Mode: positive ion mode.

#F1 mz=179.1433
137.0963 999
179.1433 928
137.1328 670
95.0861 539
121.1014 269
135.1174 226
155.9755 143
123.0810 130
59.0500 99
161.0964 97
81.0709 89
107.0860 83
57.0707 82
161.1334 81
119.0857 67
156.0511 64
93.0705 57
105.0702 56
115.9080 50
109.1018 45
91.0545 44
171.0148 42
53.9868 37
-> C12H19O+; most likely C12H18O as [M+H]+. No structure assigned. Confidence 0.74. RT 663 s.
Peaks: 57.0707 = C4H9+; 59.0500 = C3H7O+; 81.0709 = C6H9+; 91.0545 = C7H7+; 93.0705 = C7H9+; 95.0861 = C7H11+; 105.0702 = C8H9+; 107.0860 = C8H11+; 109.1018 = C8H13+; 119.0857 = C9H11+; 121.1014 = C9H13+; 123.0810 = C8H11O+; 135.1174 = C10H15+; 137.0963 = C9H13O+; 137.1328 = C10H17+; 161.1334 = C12H17+; 179.1433 = precursor

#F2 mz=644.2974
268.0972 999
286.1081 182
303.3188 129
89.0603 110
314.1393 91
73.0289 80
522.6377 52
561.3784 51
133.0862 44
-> Ranked ion formulas (unconfirmed): C32H48NNaO9P+ (score 0.65, explains 87%). Top candidate: [M+Na]+ of C32H48NO9P. Under C32H48NNaO9P+: main product ions: 314.1393 C18H20NO4+, 286.1081 C16H16NO4+, 268.0972 C16H14NO3+, 73.0289 C3H5O2+. RT 653 s.

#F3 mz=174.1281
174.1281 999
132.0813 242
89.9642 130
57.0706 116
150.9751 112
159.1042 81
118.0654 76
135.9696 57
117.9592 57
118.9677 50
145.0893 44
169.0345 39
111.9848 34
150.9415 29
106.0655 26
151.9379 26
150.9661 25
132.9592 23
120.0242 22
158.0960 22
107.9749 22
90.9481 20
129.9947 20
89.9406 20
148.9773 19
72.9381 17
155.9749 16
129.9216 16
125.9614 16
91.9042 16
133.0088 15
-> Likely 2,2,4-Trimethyl-1,2-dihydroquinoline, CC1=CC(C)(C)Nc2ccccc21 (C12H15N, [M+H]+). Confidence 0.71. RT 618 s.
Chance of each structure for C12H15N [M+H]+: 2,2,4-Trimethyl-1,2-dihydroquinoline, CC1=CC(C)(C)Nc2ccccc21: 71%; 3-tert-butyl-1H-indole, CC(C)(C)c1c[nH]c2ccccc12: 6%; 2-tert-butyl-3H-indole, CC(C)(C)C1=Nc2ccccc2C1: 4%; none of these: 19%
Peaks: 57.0706 = C4H9+; 106.0655 = C7H8N+; 118.0654 = C8H8N+; 132.0813 = C9H10N+; 145.0893 = C10H11N+•; 159.1042 = C11H13N+•; 174.1281 = precursor

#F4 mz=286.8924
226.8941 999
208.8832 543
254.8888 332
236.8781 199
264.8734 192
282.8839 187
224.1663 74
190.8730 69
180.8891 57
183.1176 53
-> Likely inorganic or metal-containing ion. Confidence 0.65. RT 609 s.

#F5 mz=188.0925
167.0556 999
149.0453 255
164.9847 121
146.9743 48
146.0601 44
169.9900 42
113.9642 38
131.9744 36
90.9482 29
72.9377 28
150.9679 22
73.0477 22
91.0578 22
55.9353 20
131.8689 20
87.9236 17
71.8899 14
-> Likely siloxane background ion. Confidence 0.95. RT 636 s.

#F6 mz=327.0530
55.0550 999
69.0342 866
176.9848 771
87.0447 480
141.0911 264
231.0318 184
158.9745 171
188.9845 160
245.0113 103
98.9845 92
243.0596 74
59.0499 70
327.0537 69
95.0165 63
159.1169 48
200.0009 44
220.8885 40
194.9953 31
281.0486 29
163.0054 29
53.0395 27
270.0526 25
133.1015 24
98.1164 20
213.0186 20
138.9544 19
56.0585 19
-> Fragments with one fitting formula: 87.0447 C4H7O2+, 69.0342 C4H5O+, 59.0499 C3H7O+, 55.0550 C4H7+. RT 673 s.

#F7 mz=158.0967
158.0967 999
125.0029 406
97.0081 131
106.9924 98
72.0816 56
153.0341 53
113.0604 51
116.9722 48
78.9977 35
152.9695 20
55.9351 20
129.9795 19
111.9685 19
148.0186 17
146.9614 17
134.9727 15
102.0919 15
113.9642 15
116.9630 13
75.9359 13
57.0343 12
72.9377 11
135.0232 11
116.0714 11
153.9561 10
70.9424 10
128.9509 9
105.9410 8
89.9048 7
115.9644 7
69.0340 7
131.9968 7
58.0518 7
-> Unknown. RT 606 s.

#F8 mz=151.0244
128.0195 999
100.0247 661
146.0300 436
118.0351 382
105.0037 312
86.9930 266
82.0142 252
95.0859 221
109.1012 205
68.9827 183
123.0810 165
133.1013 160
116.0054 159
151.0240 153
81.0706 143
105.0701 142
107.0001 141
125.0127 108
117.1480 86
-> Not annotated. RT 592 s.

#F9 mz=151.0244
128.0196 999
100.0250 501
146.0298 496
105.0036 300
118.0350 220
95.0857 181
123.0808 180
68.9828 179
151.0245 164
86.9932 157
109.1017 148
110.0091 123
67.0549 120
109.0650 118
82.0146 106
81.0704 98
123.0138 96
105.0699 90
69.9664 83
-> Unknown. RT 632 s.

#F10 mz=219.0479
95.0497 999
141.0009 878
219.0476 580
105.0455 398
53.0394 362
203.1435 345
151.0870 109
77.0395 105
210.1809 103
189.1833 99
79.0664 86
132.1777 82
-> Likely Diphenylsulfone, O=S(=O)(c1ccccc1)c1ccccc1 (C12H10O2S, [M+H]+). Likely class: Benzene and substituted derivatives. Confidence 0.88. RT 606 s.
Chance of each structure for C12H10O2S [M+H]+: Diphenylsulfone, O=S(=O)(c1ccccc1)c1ccccc1: 88%; none of these: 12%
Peaks: 53.0394 = C4H5+; 77.0395 = C6H5+ phenyl; 95.0497 = C6H7O+; 141.0009 = C6H5O2S+ (piece *S(=O)(=O)c1ccccc1); 219.0476 = precursor

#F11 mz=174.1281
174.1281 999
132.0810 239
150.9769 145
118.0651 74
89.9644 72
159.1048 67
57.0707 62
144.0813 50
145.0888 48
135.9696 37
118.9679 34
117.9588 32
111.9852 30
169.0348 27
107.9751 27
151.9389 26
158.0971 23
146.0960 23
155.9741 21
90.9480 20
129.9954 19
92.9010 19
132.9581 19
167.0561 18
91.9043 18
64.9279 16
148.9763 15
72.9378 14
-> Likely 2,2,4-Trimethyl-1,2-dihydroquinoline, CC1=CC(C)(C)Nc2ccccc21 (C12H15N, [M+H]+). Confidence 0.70. RT 644 s.
Chance of each structure for C12H15N [M+H]+: 2,2,4-Trimethyl-1,2-dihydroquinoline, CC1=CC(C)(C)Nc2ccccc21: 70%; 3-tert-butyl-1H-indole, CC(C)(C)c1c[nH]c2ccccc12: 6%; 2-tert-butyl-3H-indole, CC(C)(C)C1=Nc2ccccc2C1: 4%; none of these: 20%
Peaks: 57.0707 = C4H9+; 118.0651 = C8H8N+; 132.0810 = C9H10N+; 144.0813 = C10H10N+; 145.0888 = C10H11N+•; 158.0971 = C11H12N+; 159.1048 = C11H13N+•; 174.1281 = precursor

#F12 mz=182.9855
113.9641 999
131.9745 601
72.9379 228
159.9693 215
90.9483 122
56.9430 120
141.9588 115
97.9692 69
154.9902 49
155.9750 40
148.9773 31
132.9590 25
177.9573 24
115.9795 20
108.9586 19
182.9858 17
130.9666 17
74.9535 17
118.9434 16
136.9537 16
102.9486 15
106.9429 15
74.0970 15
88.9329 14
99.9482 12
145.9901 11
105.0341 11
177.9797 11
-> Likely inorganic or metal-containing ion. Confidence 0.80. RT 622 s.

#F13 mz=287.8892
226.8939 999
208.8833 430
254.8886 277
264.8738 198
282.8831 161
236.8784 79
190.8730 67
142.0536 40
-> Likely inorganic or metal-containing ion. Confidence 0.80. RT 614 s.

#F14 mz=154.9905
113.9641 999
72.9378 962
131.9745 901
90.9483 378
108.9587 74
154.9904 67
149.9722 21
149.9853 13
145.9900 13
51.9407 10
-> Likely inorganic or metal-containing ion. Confidence 0.80. RT 626 s.

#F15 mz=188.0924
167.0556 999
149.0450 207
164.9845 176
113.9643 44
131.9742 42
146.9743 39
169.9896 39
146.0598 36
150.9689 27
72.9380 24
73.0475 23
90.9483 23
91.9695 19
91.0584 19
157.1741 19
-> Likely siloxane background ion. Confidence 0.95. RT 582 s.

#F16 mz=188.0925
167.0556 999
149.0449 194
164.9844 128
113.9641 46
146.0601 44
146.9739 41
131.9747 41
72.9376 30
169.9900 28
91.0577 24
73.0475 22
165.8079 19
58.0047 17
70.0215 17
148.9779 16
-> Likely siloxane background ion. Confidence 0.95. RT 610 s.

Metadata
MS platform: Q Exactive HF
Run type: pooled QC
Dataset: Native Metabolomics - Chymotrypsin Binding Validation Experiments
